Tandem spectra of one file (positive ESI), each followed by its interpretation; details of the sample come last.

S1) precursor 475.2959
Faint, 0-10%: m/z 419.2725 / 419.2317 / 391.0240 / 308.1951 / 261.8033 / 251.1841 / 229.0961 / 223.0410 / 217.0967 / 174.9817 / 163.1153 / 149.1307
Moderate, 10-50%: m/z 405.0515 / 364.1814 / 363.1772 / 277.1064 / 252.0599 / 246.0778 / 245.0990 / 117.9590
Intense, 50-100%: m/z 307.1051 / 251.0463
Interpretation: Likely formula C28H43O4P ([M+H]+, ion C28H44O4P+). Much of the strong signal is not assigned to this ion. Retention time: 431 s.

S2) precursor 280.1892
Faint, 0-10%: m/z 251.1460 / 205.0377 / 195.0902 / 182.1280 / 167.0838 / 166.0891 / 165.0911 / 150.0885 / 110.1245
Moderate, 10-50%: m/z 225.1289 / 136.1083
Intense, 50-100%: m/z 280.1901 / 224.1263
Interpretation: Losses from the precursor: C4H8 to 224.1263. Likely formula C16H25NO3 ([M+H]+, ion C16H26NO3+). A better scan would help confirm this. (p = 0.80). Retention time: 361 s.
Ranked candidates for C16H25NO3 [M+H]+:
- Axomadol, COc1cccc(C2(O)CC(O)CCC2CN(C)C)c1 13%
- other 87%

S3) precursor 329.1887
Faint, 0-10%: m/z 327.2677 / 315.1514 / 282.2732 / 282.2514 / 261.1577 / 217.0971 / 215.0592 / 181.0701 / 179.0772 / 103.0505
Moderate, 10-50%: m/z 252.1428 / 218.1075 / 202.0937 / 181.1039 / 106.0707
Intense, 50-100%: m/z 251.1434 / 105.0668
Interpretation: Losses from the precursor: C6H6 to 251.1434. Ranked ion formulas (unconfirmed): C16H29N2O3S+ (score 0.31, explains 67%). Retention time: 449 s.

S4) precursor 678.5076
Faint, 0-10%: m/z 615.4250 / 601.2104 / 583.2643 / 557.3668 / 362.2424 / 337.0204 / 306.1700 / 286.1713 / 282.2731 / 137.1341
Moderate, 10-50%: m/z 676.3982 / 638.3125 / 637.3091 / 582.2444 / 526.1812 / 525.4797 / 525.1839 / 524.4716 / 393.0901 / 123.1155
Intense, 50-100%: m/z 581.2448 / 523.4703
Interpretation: Ion formula probably C36H73NO8P+. Much of the strong signal is not assigned to this ion. Retention time: 457 s.

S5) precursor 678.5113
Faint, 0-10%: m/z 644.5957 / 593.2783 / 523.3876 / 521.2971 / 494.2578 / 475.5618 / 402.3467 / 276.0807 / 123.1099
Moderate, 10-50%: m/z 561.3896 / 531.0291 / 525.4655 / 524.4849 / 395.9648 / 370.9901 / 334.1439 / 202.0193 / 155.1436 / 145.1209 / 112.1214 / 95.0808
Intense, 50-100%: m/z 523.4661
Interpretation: Ion formula probably C36H73NO8P+. A better scan would help confirm this. (p = 0.78). Retention time: 433 s.

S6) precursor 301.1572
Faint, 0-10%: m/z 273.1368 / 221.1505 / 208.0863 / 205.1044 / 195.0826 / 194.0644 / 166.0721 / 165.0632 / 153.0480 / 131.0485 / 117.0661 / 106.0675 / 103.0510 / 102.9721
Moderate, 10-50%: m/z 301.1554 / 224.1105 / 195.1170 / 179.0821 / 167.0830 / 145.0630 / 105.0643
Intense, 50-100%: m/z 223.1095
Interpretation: Losses from the precursor: C6H6 to 223.1095. Small ions: 105.0643 C3H9N2O2+. Ranked ion formulas (unconfirmed): C14H25N2O3S+ (score 0.28, explains 77%). Retention time: 449 s.

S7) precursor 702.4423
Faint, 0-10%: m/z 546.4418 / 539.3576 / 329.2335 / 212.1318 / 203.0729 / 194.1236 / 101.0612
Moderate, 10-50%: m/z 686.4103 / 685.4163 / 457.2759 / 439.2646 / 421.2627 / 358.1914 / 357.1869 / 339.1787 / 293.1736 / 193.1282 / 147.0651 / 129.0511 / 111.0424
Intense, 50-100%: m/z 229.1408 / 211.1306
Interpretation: Losses from the precursor: NH3 to 685.4163. Likely formula C36H60O12 ([M+NH4]+, ion C36H64NO12+). (p = 0.73). Retention time: 437 s.

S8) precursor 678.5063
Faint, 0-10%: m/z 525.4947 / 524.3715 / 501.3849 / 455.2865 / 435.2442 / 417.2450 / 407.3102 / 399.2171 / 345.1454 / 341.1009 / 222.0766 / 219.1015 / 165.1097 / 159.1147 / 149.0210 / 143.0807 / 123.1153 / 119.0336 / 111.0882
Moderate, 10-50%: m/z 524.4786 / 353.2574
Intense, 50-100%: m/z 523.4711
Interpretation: Ion formula probably C36H73NO8P+. Class: Glycerophospholipids. (p = 0.84). Retention time: 430 s.

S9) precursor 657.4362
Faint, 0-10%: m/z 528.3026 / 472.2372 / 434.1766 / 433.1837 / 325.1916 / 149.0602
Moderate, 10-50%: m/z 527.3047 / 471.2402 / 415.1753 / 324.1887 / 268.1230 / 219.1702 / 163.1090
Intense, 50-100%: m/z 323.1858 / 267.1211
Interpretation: Tentatively CC(C)(C)c1cc(CCC(=O)OCC(CO)(CO)COC(=O)CCc2cc(C(C)(C)C)c(O)c(C(C)(C)C)c2)cc(C(C)(C)C)c1O (C39H60O8, [M+H]+). Class: Benzene and substituted derivatives. (p = 0.63). Retention time: 449 s.
Ranked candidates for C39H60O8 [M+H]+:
- CC(C)(C)c1cc(CCC(=O)OCC(CO)(CO)COC(=O)CCc2cc(C(C)(C)C)c(O)c(C(C)(C)C)c2)cc(C(C)(C)C)c1O 63%
- CC(C)(C)c1cc(CCC(=O)OCC(C)(COC(=O)CCc2cc(C(C)(C)C)c(O)c(C(C)(C)C)c2)C(O)O)cc(C(C)(C)C)c1O 7%
- other 30%

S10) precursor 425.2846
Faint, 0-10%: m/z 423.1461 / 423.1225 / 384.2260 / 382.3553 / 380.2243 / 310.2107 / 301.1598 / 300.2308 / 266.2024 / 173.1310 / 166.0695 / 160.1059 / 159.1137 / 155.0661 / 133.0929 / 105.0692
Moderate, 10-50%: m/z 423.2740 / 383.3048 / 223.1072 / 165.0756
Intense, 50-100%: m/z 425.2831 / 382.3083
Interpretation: Ion formula probably C22H42NaO6+. Another ion of the same compound would help confirm this. Retention time: 452 s.

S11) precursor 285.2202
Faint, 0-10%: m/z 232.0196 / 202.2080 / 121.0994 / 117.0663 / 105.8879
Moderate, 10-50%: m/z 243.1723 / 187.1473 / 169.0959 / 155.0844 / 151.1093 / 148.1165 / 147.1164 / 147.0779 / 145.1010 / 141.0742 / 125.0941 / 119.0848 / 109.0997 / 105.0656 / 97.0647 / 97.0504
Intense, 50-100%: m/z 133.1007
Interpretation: Losses from the precursor: C3H6 to 243.1723. Ion formula probably C20H29O+. (p = 0.87). Retention time: 429 s.
Ranked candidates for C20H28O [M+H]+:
- 3,4-didehydro retinol, CC(C=CC1=C(C)C=CCC1(C)C)=CC=CC(C)=CCO 24%
- other 76%

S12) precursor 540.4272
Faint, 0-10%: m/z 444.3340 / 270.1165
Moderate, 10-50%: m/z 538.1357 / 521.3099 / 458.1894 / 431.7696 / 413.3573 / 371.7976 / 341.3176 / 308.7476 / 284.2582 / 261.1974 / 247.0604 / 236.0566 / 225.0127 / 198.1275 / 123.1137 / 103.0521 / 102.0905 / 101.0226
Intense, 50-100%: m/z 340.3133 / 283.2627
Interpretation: Composition C31H58NO6+; not identified further. A better scan would help confirm this. Much of the strong signal is not assigned to this ion. Retention time: 413 s.

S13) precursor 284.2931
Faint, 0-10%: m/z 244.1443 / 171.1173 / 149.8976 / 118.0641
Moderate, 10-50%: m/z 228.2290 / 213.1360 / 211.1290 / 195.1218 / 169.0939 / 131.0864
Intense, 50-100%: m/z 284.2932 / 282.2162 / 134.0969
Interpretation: Losses from the precursor: C4H8 to 228.2290. Ion formula probably C18H38NO+. Retention time: 459 s.

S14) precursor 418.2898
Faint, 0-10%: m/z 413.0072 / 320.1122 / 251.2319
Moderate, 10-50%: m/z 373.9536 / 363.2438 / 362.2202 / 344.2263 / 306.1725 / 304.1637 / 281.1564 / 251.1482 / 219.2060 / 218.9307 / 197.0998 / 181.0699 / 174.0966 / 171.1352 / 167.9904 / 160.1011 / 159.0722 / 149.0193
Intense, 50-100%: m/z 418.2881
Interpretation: Ion formula probably C23H41NNaO4+. Another ion of the same compound would help confirm this. Retention time: 460 s.

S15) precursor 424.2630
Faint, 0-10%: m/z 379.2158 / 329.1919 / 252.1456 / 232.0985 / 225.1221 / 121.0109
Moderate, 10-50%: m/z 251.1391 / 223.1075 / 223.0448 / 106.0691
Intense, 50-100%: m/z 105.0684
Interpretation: Likely formula C30H30O ([M+NH4]+, ion C30H34NO+). A better scan would help confirm this. (p = 0.80). Retention time: 449 s.
Ranked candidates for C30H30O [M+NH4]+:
- 2,4,5-tris(1-phenylethyl)phenol, CC(c1ccccc1)c1cc(C(C)c2ccccc2)c(C(C)c2ccccc2)cc1O 16%
- 2,3,6-tris(1-phenylethyl)phenol, CC(c1ccccc1)c1ccc(C(C)c2ccccc2)c(C(C)c2ccccc2)c1O 14%
- 2,4,6-tris(1-phenylethyl)phenol, CC(c1ccccc1)c1cc(C(C)c2ccccc2)c(O)c(C(C)c2ccccc2)c1 11%
- 2,3,5-tris(1-phenylethyl)phenol, CC(c1ccccc1)c1cc(O)c(C(C)c2ccccc2)c(C(C)c2ccccc2)c1 4%
- 3,4,5-tris(1-phenylethyl)phenol, CC(c1ccccc1)c1cc(O)cc(C(C)c2ccccc2)c1C(C)c1ccccc1 3%
- other 52%

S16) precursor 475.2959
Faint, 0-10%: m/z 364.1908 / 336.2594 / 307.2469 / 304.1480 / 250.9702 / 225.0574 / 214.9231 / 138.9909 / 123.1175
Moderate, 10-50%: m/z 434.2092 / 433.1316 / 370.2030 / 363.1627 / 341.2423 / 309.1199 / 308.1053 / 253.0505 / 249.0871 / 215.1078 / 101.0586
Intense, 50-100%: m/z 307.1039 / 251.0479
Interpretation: Ion formula probably C28H44O4P+. A better scan would help confirm this. Much of the strong signal is not assigned to this ion. Retention time: 430 s.

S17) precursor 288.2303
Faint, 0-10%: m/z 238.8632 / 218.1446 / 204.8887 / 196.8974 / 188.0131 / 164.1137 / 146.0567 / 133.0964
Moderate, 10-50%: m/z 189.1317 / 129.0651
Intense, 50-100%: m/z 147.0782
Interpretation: Ion formula probably C19H30NO+. A better scan would help confirm this. Much of the strong signal is not assigned to this ion. Retention time: 370 s.

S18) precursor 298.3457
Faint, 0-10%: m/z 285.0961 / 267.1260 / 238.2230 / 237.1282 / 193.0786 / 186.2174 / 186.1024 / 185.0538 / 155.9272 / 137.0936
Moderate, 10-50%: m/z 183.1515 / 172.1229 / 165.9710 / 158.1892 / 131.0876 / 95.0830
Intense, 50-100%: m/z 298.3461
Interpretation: Ion formula probably C20H44N+. Retention time: 381 s.

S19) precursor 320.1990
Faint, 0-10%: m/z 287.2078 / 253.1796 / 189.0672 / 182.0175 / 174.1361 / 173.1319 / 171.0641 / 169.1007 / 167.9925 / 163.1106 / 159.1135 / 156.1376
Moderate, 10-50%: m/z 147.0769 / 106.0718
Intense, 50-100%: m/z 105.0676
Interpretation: Composition C22H26NO+; not identified further. A better scan would help confirm this. Much of the strong signal is not assigned to this ion. Retention time: 406 s.

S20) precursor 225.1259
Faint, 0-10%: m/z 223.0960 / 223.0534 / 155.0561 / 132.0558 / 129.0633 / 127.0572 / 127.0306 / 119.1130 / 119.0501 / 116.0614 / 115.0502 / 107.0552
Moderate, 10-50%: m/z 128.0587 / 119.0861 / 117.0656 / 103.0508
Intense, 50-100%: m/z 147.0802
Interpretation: Losses from the precursor: C6H6 to 147.0802. Ion formula probably C16H17O+. The call may need more than this one scan. (p = 0.61). Retention time: 408 s.

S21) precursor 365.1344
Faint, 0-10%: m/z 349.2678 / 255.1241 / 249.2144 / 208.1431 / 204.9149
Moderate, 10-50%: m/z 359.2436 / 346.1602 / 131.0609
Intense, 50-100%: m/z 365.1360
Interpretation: Ion formula probably C20H22NaO5+. Another ion of the same compound would help confirm this. Retention time: 375 s.

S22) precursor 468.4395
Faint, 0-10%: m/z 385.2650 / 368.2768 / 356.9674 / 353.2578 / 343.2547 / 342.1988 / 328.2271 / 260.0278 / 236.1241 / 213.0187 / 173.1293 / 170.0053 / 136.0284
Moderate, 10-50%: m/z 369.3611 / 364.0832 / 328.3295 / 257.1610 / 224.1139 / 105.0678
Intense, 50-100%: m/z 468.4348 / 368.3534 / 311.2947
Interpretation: Ranked ion formulas (unconfirmed): C29H58NO3+ (score 0.27, explains 34%). Retention time: 443 s.

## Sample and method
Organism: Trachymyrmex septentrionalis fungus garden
Acquired on: maXis
Material: fungus garden
Extract: DCM:MeOH 2:1
Method: C18 UHPLC, maXis Q-TOF ESI
Data set: 20180213 NSF FGA metadata MassIVE
Tags: Fungus-growing Ants, Trachymyrmex septentrionalis
Repository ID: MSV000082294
